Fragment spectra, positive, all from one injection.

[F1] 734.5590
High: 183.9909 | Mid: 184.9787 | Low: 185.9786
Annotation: Tentative formulas, best first: C40H82NO6P2+ (100% of fragment height). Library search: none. It comes off at 52.9 min.

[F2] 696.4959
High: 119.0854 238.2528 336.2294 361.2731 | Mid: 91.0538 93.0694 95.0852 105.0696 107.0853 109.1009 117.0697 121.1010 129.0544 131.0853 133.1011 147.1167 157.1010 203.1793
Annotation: C39H71NO7P+; most likely C39H70NO7P as [M+H]+. No structure assigned. Confidence 0.99. It comes off at 51.8 min.
Peak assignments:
  m/z 361.2731 C23H37O3+
  m/z 336.2294 C16H35NO4P+
  m/z 238.2528 C16H32N+
  m/z 203.1793 C15H23+
  m/z 157.1010 C12H13+
  m/z 147.1167 C11H15+
  m/z 133.1011 C10H13+
  m/z 131.0853 C10H11+
  m/z 129.0544 C6H9O3+
  m/z 121.1010 C9H13+
  m/z 119.0854 C9H11+
  m/z 117.0697 C9H9+
  m/z 109.1009 C8H13+
  m/z 107.0853 C8H11+
  m/z 105.0696 C8H9+
  m/z 95.0852 C7H11+
  m/z 93.0694 C7H9+
  m/z 91.0538 C7H7+

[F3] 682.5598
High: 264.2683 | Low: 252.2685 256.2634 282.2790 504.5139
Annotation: Likely the lipid HexCer 34:1;O2 (C40H77NO8, [M+H-H2O]+). Confidence 0.81. It comes off at 52.5 min.
Peak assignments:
  m/z 282.2790 C18H36NO+
  m/z 264.2683 C18H34N+
  m/z 252.2685 C17H34N+

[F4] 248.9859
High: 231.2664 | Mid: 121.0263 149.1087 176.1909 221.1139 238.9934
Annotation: Likely inorganic or metal-containing ion. A better scan would help confirm this. Confidence 0.61. It comes off at 55.6 min.

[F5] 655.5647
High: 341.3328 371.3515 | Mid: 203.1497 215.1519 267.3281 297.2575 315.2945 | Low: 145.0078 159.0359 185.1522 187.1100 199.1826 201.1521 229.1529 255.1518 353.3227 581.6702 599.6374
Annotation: Ion formula C43H75O4+; adduct and structure open. A better scan would help confirm this. It comes off at 52.3 min.

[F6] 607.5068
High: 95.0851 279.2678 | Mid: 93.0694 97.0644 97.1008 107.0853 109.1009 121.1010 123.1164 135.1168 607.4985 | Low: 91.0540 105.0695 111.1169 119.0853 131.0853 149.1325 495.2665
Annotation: Tentative composition C41H67O3+. It comes off at 54.8 min.
Peak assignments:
  m/z 279.2678 C19H35O+
  m/z 149.1325 C11H17+
  m/z 135.1168 C10H15+
  m/z 131.0853 C10H11+
  m/z 123.1164 C9H15+
  m/z 121.1010 C9H13+
  m/z 119.0853 C9H11+
  m/z 111.1169 C8H15+
  m/z 109.1009 C8H13+
  m/z 107.0853 C8H11+
  m/z 105.0695 C8H9+
  m/z 97.1008 C7H13+
  m/z 97.0644 C6H9O+
  m/z 95.0851 C7H11+
  m/z 93.0694 C7H9+
  m/z 91.0540 C7H7+

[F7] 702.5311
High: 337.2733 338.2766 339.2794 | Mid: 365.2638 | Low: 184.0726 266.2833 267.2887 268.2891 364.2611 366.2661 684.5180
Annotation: Tentative composition C39H75NO7P+. The selected precursor is its M+2 isotope peak. Confidence 0.64. It comes off at 55.9 min.

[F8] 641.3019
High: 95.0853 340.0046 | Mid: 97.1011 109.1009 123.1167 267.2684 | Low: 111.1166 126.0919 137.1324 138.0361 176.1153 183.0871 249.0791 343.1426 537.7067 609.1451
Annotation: Fragments with one fitting formula: 137.1324 C10H17+, 126.0919 C7H12NO+, 123.1167 C9H15+, 111.1166 C8H15+, 109.1009 C8H13+, 97.1011 C7H13+, 95.0853 C7H11+. No confident formula. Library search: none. It comes off at 52.9 min.

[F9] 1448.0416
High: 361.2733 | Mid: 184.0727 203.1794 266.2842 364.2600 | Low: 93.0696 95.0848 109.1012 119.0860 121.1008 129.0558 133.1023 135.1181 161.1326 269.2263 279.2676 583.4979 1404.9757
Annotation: Tentatively the lipid PE O-36:5 (C41H74NO7P, [2M+H]+). This ion alone may not settle the call. Confidence 0.51. It comes off at 55.5 min.
Peak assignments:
  m/z 364.2600 C18H39NO4P+
  m/z 361.2733 C23H37O3+
  m/z 279.2676 C19H35O+
  m/z 266.2842 C18H36N+
  m/z 203.1794 C15H23+
  m/z 184.0727 C5H15NO4P+
  m/z 161.1326 C12H17+
  m/z 121.1008 C9H13+
  m/z 119.0860 C9H11+
  m/z 109.1012 C8H13+
  m/z 95.0848 C7H11+
  m/z 93.0696 C7H9+

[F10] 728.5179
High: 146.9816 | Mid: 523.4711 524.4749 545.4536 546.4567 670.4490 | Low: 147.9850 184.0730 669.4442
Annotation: C38H76NNaO8P+; most likely C38H76NO8P as [M+Na]+. No structure assigned. Confidence 0.86. It comes off at 51.5 min.
Peak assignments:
  m/z 669.4442 C35H67NaO8P+ (loss of C3H9N)
  m/z 146.9816 C2H5NaO4P+

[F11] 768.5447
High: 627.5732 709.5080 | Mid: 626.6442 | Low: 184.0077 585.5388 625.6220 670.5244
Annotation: Tentative composition C43H77NO8P+. The selected precursor is its M+2 isotope peak. It comes off at 54.4 min.

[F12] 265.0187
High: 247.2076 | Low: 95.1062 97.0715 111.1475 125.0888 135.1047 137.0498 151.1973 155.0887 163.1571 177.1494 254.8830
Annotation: Likely inorganic or metal-containing ion. A better scan would help confirm this. Confidence 0.78. It comes off at 55.6 min.

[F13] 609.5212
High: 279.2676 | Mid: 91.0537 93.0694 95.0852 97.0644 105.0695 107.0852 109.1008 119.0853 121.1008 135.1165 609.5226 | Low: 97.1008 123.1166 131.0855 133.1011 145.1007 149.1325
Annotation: Tentative formulas, best first: C41H69O3+ (100% of fragment height); C36H69N2O5+ (97% of fragment height). The first would be C41H68O3 as [M+H]+. If C41H69O3+: fragments: 279.2676 C19H35O+, 149.1325 C11H17+, 145.1007 C11H13+, 135.1165 C10H15+, 133.1011 C10H13+, 131.0855 C10H11+, 123.1166 C9H15+, 121.1008 C9H13+, 119.0853 C9H11+, 109.1008 C8H13+, 107.0852 C8H11+, 105.0695 C8H9+, 97.1008 C7H13+, 97.0644 C6H9O+, 95.0852 C7H11+, 93.0694 C7H9+, 91.0537 C7H7+. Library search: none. It comes off at 55.8 min.

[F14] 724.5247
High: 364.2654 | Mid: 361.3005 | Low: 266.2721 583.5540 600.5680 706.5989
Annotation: Tentative composition C41H75NO7P+. A better scan would help confirm this. It comes off at 56.1 min.

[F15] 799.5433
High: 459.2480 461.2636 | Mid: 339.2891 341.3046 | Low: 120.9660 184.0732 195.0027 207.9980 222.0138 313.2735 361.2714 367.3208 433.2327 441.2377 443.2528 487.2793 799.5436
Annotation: Tentative composition C42H81NaO10P+. It comes off at 51.8 min.
Peak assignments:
  m/z 799.5436 precursor
  m/z 443.2528 C21H41NaO6P+
  m/z 441.2377 C21H39NaO6P+
  m/z 341.3046 C21H41O3+
  m/z 339.2891 C21H39O3+
  m/z 195.0027 C3H9NaO6P+

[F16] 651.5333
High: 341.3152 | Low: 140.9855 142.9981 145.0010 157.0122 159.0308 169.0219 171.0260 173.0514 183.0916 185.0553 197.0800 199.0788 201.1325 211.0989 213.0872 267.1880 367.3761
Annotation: Ion formula C43H71O4+; adduct and structure open. A better scan would help confirm this. It comes off at 56.3 min.

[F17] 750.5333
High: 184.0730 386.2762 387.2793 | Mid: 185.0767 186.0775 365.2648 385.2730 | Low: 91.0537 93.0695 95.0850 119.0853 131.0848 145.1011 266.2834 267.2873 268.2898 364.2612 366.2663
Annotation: Fragments with one fitting formula: 145.1011 C11H13+, 131.0848 C10H11+, 119.0853 C9H11+, 93.0695 C7H9+, 91.0537 C7H7+. No confident formula. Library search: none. It comes off at 54.7 min.

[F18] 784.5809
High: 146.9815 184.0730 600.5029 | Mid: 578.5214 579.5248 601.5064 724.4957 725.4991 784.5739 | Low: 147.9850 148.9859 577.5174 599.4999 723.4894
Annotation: Likely the lipid PC 36:3 (C44H82NO8P, [M+H]+). A better scan would help confirm this. Confidence 0.85. It comes off at 56.0 min.
Peak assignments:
  m/z 601.5064 C38H67NO4+•
  m/z 599.4999 C39H67O4+ (loss of C5H16NO4P)
  m/z 577.5174 C37H69O4+
  m/z 184.0730 C5H15NO4P+

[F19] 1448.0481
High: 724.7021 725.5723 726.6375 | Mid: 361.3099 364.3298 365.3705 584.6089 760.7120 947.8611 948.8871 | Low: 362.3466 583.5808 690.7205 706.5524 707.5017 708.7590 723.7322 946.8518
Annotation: Tentative composition C82H149N2O14P2+. This ion alone may not settle the call. Some main peaks are unassigned, so the spectrum may be mixed. It comes off at 55.5 min.

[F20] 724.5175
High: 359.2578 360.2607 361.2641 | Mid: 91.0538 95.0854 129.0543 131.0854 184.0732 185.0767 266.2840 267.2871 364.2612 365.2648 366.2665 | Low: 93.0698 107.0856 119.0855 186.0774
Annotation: Tentative composition C41H73NO7P+. The selected precursor is its M+2 isotope peak. Confidence 0.87. It comes off at 53.4 min.

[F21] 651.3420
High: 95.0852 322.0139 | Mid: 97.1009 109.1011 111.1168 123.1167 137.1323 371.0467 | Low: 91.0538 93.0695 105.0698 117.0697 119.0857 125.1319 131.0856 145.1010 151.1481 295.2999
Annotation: Fragments with one fitting formula: 151.1481 C11H19+, 145.1010 C11H13+, 137.1323 C10H17+, 131.0856 C10H11+, 125.1319 C9H17+, 123.1167 C9H15+, 119.0857 C9H11+, 117.0697 C9H9+, 111.1168 C8H15+, 109.1011 C8H13+, 105.0698 C8H9+, 97.1009 C7H13+, 95.0852 C7H11+, 93.0695 C7H9+, 91.0538 C7H7+. No confident formula. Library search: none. It comes off at 51.6 min.

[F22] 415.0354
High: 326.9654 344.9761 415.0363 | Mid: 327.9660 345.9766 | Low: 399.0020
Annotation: Likely inorganic or metal-containing ion. Confidence 0.80. It comes off at 55.6 min.

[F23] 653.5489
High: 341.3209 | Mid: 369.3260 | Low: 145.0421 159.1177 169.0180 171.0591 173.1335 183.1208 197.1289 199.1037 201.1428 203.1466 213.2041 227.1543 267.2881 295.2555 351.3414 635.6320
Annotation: Ion formula C43H73O4+; adduct and structure open. A better scan would help confirm this. It comes off at 51.4 min.

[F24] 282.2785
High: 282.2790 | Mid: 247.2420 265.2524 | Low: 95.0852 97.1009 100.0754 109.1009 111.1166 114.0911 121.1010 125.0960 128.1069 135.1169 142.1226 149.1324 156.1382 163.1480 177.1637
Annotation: Tentatively the lipid FA 18:1 amide (C18H35NO, [M+H]+). Confidence 0.61. It comes off at 53.5 min.
Peak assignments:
  m/z 282.2790 precursor
  m/z 265.2524 C18H33O+ (loss of NH3)
  m/z 247.2420 C18H31+ (loss of H2O + NH3)
  m/z 156.1382 C9H18NO+ (loss of C9H18)
  m/z 149.1324 C11H17+ (loss of C7H19NO)
  m/z 142.1226 C8H16NO+ (loss of C10H20)
  m/z 135.1169 C10H15+ (loss of C8H21NO)
  m/z 128.1069 C7H14NO+ (loss of C11H22)
  m/z 125.0960 C8H13O+ (loss of C10H23N)
  m/z 121.1010 C9H13+ (loss of C9H23NO)
  m/z 114.0911 C6H12NO+ (loss of C12H24)
  m/z 111.1166 C8H15+ (loss of C10H21NO)
  m/z 109.1009 C8H13+ (loss of C10H23NO)
  m/z 100.0754 C5H10NO+ (loss of C13H26)
  m/z 97.1009 C7H13+ (loss of C11H23NO)
  m/z 95.0852 C7H11+ (loss of C11H25NO)

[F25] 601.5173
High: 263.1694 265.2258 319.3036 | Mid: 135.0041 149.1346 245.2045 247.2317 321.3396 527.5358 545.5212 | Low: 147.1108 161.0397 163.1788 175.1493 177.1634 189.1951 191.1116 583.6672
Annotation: Tentative composition C39H69O4+. It comes off at 54.5 min.

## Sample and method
Organism: Homo sapiens
Acquired on: LTQ Orbitrap Velos
Preparation in this study: MPLEx chloroform/methanol extraction; lipid (organic) phase dried and analysed by LC-MS/MS in positive mode on an LTQ Orbitrap Velos.
Treatment: MERS-CoV delta4b mutant infection
Method: lipidomics, positive mode
Material: Calu-3 2B4 cells
Time: 3 hours
Dataset: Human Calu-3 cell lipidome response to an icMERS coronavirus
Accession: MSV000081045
